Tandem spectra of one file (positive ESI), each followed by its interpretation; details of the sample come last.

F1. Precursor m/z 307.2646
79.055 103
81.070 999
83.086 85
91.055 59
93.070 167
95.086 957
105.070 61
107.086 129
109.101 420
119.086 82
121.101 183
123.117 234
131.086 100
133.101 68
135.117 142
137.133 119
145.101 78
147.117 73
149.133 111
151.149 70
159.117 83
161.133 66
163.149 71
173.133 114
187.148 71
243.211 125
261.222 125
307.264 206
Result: Ion C20H35O2+, likely [M+H]+ of C20H34O2; structure open. Elutes at 7.0 min.

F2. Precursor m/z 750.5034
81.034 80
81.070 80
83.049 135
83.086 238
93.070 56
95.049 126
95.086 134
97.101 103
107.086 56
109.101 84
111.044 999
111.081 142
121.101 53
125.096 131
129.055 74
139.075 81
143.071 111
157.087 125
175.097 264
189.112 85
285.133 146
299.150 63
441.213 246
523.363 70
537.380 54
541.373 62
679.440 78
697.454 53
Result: Small ions: 111.081 C7H11O+, 111.044 C6H7O2+, 83.086 C6H11+. Elutes at 7.0 min.

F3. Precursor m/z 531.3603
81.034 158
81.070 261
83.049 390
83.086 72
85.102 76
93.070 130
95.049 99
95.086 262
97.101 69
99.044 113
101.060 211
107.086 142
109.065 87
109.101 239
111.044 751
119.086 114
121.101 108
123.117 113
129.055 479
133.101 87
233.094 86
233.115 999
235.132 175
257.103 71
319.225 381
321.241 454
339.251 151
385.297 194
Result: Small ions: 129.055 C6H9O3+, 111.044 C6H7O2+, 83.049 C5H7O+. Elutes at 7.1 min.

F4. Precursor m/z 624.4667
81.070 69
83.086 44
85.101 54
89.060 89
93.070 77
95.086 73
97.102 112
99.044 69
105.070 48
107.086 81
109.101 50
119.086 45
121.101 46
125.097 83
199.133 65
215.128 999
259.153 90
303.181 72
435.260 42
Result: Ion formula probably C32H66NO10+. This scan alone may not settle the call. Elutes at 7.1 min.
Ranked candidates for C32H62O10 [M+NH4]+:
  CCCCCCC=CCCCCCCCC(=O)OCCOCCOCCOCCOCCOCCOCCOCCO (in silico) (0.13)
  other (0.87)

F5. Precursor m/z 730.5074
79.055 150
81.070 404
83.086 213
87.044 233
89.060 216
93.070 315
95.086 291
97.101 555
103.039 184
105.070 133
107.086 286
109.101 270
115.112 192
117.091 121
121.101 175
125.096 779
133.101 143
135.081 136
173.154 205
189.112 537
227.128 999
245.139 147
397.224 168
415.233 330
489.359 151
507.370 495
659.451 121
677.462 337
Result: Small ions: 97.101 C7H13+, 93.070 C7H9+, 81.070 C6H9+. Elutes at 7.1 min.

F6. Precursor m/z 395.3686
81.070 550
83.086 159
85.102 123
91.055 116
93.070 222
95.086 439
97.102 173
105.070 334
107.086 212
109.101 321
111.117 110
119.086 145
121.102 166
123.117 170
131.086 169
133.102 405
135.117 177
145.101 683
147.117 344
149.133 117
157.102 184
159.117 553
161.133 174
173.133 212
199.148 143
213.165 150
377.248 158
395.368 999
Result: Ion C29H47+, likely [M+H-2H2O]+ of C29H50O2; structure open. Likely class: Steroids and steroid derivatives. Elutes at 7.1 min.

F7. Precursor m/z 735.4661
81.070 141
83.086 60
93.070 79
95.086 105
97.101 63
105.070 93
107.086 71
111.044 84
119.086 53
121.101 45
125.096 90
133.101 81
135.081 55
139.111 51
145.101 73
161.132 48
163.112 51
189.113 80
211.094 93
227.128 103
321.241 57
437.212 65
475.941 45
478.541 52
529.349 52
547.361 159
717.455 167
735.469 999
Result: Ion formula probably C39H68NaO11+. Elutes at 7.1 min.

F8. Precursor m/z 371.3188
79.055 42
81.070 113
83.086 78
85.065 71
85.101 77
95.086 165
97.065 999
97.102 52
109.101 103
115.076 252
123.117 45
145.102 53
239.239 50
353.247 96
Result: Small ions: 115.076 C6H11O2+, 97.065 C6H9O+, 95.086 C7H11+. Elutes at 7.1 min.

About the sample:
Organism listed for the study: Homo sapiens
Instrument: Q Exactive
Setting: house
Material: surface swab
Extract: ethanol
Title: Homechem LCMS data
MassIVE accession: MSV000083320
